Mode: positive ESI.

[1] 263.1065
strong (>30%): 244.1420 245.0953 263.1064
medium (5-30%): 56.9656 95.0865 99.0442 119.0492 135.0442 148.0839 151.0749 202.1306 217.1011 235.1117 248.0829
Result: Losses from the precursor: H2O to 245.0953, CO to 235.1117, CH2O2 to 217.1011. Ion formula C18H15O2+; adduct and structure open. Retention time: 4.2 min.

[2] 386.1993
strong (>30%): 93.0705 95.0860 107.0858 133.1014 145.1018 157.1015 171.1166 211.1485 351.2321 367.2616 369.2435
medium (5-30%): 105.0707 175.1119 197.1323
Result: By mass alone: 171.1166 C13H15+, 157.1015 C12H13+, 145.1018 C11H13+, 133.1014 C10H13+, 107.0858 C8H11+, 95.0860 C7H11+, 93.0705 C7H9+. Retention time: 4.4 min.

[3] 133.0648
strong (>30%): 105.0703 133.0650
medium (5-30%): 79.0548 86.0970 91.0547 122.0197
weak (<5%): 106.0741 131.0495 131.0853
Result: Losses from the precursor: CO to 105.0703, C2H2O to 91.0547. By mass alone: 105.0703 C8H9+, 91.0547 C7H7+, 86.0970 C5H12N+, 79.0548 C6H7+. Possible markers: 91.0547 (benzyl or tropylium). Retention time: 4.3 min.

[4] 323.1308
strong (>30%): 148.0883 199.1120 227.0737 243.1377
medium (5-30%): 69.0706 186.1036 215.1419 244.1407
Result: By mass alone: 69.0706 C5H9+. Tentative formulas, best first: C17H23O4S+ (score 0.43, explains 80%). Retention time: 4.4 min.

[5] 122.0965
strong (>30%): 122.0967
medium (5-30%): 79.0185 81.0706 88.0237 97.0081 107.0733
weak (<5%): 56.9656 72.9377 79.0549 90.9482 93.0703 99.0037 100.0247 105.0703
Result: Losses from the precursor: NH3 to 105.0703. Ion formula C8H12N+; adduct and structure open. Retention time: 4.1 min.

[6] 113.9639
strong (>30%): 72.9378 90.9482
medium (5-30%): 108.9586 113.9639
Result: Probably not a sample metabolite as such: iron adduct ion, FeC2H4NO+. Retention time: 4.0 min.

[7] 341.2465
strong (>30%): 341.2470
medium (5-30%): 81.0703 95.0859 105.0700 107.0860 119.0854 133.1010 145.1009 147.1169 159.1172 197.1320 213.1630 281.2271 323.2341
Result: Losses from the precursor: C2H4O2 to 281.2271. Best ion formula, uncertain: C23H33O2+. Retention time: 3.9 min.
Structure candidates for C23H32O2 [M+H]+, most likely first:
8% C=C1CC2(C)CCC3C(CC=C4CC(OC(C)=O)CCC43C)C2C1=C
7% CC=C1CCC2C(=C1C)CC1C2CC=C2CC(OC(C)=O)CCC21C
5% C#CC1(OC(C)=O)CCC2C3CCC4CC=CCC4(C)C3CCC21C
80% not listed

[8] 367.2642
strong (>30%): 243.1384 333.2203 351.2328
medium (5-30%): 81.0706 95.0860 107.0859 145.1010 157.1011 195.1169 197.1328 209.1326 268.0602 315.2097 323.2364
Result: Best ion formula, uncertain: C25H35O2+. Retention time: 4.3 min.
Structure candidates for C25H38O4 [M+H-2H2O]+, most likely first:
5% 5beta-Cholanic acid 3,7-dione methyl ester, COC(=O)CCC(C)C1CCC2C3C(=O)CC4CC(=O)CCC4(C)C3CCC12C
4% COC(=O)CCC(C)C1CCC2C3C(=O)CC4C5OC5CCC4(C)C3CCC12C
4% Methyl 3,6-dioxo-5beta-cholan-24-oate, COC(=O)CCC(C)C1CCC2C3CC(=O)C4CC(=O)CCC4(C)C3CCC12C
87% not listed

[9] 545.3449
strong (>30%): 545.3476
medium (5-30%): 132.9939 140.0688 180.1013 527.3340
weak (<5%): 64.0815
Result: Losses from the precursor: H2O to 527.3340. Ion formula C30H50NaO7+; adduct and structure open. This scan alone may not settle the call. Retention time: 4.4 min.

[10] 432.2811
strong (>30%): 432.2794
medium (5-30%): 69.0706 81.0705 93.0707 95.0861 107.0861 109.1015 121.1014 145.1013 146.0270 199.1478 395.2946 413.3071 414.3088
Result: Best ion formula, uncertain: C18H42NO10+. This spectrum alone may not be enough to confirm it. Retention time: 4.4 min.
Structure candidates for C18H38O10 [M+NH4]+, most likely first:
48% Nonaethylene glycol, OCCOCCOCCOCCOCCOCCOCCOCCOCCO
52% not listed

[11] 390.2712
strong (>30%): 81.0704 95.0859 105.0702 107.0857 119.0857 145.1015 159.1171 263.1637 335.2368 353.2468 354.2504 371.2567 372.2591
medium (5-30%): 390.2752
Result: Losses from the precursor: 2 H2O to 354.2504. Best ion formula, uncertain: C24H37O4+. Class: Steroids and steroid derivatives. The selected precursor is its M+1 isotope peak. Retention time: 4.0 min.

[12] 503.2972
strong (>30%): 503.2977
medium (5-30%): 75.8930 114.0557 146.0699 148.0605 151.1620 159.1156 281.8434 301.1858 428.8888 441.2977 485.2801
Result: Ion formula C27H44NaO7+; adduct and structure open. This scan alone may not settle the call. Retention time: 4.1 min.

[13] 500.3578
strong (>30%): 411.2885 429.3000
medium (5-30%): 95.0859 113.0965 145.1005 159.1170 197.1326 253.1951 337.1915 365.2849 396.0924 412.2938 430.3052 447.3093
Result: [M+NH4]+ of C27H46O7; a weak lead is CC(CCC(=O)C(O)C(O)CO)C1CCC2C3C(O)CC4CC(O)CCC4(C)C3CC(O)C12C or something close to it. Class: Steroids and steroid derivatives. Retention time: 4.1 min.

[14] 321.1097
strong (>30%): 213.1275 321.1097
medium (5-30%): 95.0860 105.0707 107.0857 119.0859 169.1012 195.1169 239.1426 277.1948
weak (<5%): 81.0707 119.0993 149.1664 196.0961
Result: Ion C18H18NaO4+, likely [M+Na]+ of C18H18O4; structure open. This scan alone may not settle the call. Retention time: 4.2 min.
Structure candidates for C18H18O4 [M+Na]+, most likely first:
35% metochalcone, COc1ccc(C=CC(=O)c2ccc(OC)cc2OC)cc1
5% 5,7-dimethoxy-8-methyl-2-phenyl-2,3-dihydrochromen-4-one, COc1cc(OC)c2c(c1C)OC(c1ccccc1)CC2=O
60% not listed

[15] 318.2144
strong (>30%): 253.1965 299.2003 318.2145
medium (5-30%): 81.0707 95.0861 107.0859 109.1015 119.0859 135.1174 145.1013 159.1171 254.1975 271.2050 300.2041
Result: Ion formula C20H29O3+; adduct and structure open. The selected precursor is its M+1 isotope peak. Retention time: 4.4 min.

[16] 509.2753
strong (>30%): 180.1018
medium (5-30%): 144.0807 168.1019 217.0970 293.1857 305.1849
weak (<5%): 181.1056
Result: By mass alone: 144.0807 C10H10N+. Tentative formulas, best first: C28H37N4O5+ (score 0.68, explains 91%). Top candidate: [M+H]+ of C28H36N4O5. Retention time: 3.9 min.

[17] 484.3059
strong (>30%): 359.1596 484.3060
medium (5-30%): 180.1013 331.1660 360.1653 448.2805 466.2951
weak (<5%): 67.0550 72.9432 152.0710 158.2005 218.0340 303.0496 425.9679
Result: Losses from the precursor: H2O to 466.2951. Best ion formula, uncertain: C29H42NO5+. Another ion of the same compound would help confirm this. Retention time: 4.1 min.

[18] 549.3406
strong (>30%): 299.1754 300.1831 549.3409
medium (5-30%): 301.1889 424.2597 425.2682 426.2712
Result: Ion C32H45N4O4+, likely [M+H]+ of C32H44N4O4; structure open. This scan alone may not settle the call. Retention time: 4.3 min.

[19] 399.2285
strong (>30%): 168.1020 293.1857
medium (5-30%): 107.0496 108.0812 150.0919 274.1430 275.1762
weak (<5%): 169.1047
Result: Ion C23H31N2O4+, likely [M+H]+ of C23H30N2O4; structure open. Retention time: 4.3 min.

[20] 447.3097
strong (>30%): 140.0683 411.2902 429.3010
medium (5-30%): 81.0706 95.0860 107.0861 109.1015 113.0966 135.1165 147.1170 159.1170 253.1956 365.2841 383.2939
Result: Losses from the precursor: H2O to 429.3010, 2 H2O to 411.2902, CH2O2 + H2O to 383.2939. Ion formula C27H43O5+; adduct and structure open. Retention time: 4.1 min.

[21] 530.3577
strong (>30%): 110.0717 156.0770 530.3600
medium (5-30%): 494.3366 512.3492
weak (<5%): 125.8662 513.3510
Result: Losses from the precursor: H2O to 512.3492, 2 H2O to 494.3366. [M+H]+ of C30H47N3O5; probably His-CDCA, CC(CCC(=O)NC(Cc1cnc[nH]1)C(=O)O)C1CCC2C3C(O)CC4CC(O)CCC4(C)C3CCC12C or a near isomer. Class: Steroids and steroid derivatives. Retention time: 4.5 min.

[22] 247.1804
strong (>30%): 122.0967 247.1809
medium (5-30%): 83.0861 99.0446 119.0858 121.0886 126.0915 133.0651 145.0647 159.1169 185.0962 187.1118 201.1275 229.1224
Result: Ion formula C15H23N2O+; adduct and structure open. This scan alone may not settle the call. Retention time: 4.1 min.

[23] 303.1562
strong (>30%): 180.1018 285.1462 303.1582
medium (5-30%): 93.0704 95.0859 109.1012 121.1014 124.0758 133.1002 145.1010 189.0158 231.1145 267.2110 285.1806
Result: Losses from the precursor: H2O to 285.1462. By mass alone: 145.1010 C11H13+, 124.0758 C7H10NO+, 121.1014 C9H13+, 109.1012 C8H13+, 95.0859 C7H11+, 93.0704 C7H9+. Retention time: 4.0 min.

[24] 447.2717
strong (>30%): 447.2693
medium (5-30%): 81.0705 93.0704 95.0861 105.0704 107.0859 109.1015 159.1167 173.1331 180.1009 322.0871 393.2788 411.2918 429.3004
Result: By mass alone: 173.1331 C13H17+, 159.1167 C12H15+, 109.1015 C8H13+, 107.0859 C8H11+, 105.0704 C8H9+, 95.0861 C7H11+, 93.0704 C7H9+, 81.0705 C6H9+. Retention time: 4.0 min.

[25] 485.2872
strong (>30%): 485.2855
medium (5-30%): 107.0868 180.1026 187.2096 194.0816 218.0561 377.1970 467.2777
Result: Losses from the precursor: H2O to 467.2777. Best ion formula, uncertain: C27H42NaO6+. Retention time: 4.3 min.
Structure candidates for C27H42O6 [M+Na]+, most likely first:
11% shidasterone, CC1(C)CCC(C(C)(O)C2CCC3(O)C4=CC(=O)C5CC(O)C(O)CC5(C)C4CCC23C)O1
89% not listed

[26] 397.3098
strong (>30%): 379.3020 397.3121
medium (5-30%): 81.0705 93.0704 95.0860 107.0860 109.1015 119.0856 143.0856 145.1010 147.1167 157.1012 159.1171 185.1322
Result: Ion formula C27H41O2+; adduct and structure open. Class: Steroids and steroid derivatives. Retention time: 4.2 min.
Structure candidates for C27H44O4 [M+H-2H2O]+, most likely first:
7% CC(CCCC(C)(O)CO)C1CCC2C3=CC=C4CC(O)CC(O)C4(C)C3CCC21C
6% Calcitetrol, C=C1C(=CC=C2CCCC3(C)C2CCC3C(C)CCC(O)C(C)(C)O)CC(O)CC1O
87% not listed

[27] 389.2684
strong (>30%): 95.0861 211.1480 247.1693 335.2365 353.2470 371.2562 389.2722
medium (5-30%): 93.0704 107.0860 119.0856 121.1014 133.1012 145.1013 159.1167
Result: Losses from the precursor: 2 H2O to 353.2470, 3 H2O to 335.2365. [M+H-2H2O]+ of C24H40O6; probably CC(CCC(=O)O)C1CCC2C3C(O)C(O)C4CC(O)CCC4(C)C3CC(O)C12C or a near isomer. Class: Steroids and steroid derivatives. Retention time: 4.1 min.
Structure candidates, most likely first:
11% 3beta,7alpha,12alpha-Trihydroxychol-5-en-24-oic Acid, CC(CCC(=O)O)C1CCC2C3C(O)C=C4CC(O)CCC4(C)C3CC(O)C12C as [M+H-H2O]+
5% CC(CCC(=O)O)C1CCC2C3C(O)C(O)C4CC(O)CCC4(C)C3CC(O)C12C as [M+H-2H2O]+
4% CC(CCC(=O)O)C1CCC2C3C(=O)C(O)C4CC(O)CCC4(C)C3CCC12C as [M+H-H2O]+
80% not listed

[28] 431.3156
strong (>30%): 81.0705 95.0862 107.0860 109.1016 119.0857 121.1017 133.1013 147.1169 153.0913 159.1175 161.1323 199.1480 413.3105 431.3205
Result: Ion formula C27H43O4+; adduct and structure open. Class: Steroids and steroid derivatives. Retention time: 4.4 min.

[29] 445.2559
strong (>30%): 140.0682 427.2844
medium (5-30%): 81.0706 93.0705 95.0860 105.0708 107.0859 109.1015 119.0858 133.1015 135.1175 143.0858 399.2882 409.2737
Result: By mass alone: 143.0858 C11H11+, 133.1015 C10H13+, 119.0858 C9H11+, 109.1015 C8H13+, 107.0859 C8H11+, 95.0860 C7H11+, 93.0705 C7H9+, 81.0706 C6H9+. Retention time: 4.1 min.

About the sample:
Sample origin: Rattus norvegicus
Acquired on: Q Exactive
Preparation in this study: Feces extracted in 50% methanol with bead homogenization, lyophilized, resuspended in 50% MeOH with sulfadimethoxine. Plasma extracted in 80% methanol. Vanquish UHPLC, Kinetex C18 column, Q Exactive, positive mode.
Extract: methanol-water methanol-water (1:1)
Strain: Sprague Dawley
Treatment: prebiotic diet (GOS and polydextrose)
Time: time point 3
Sleep: sleep deprivation
Method: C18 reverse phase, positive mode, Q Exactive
Material: feces
Latitude and longitude as deposited: 42.06 N, 87.67 W
Study: ONR Primary - Stool and Plasma
Repository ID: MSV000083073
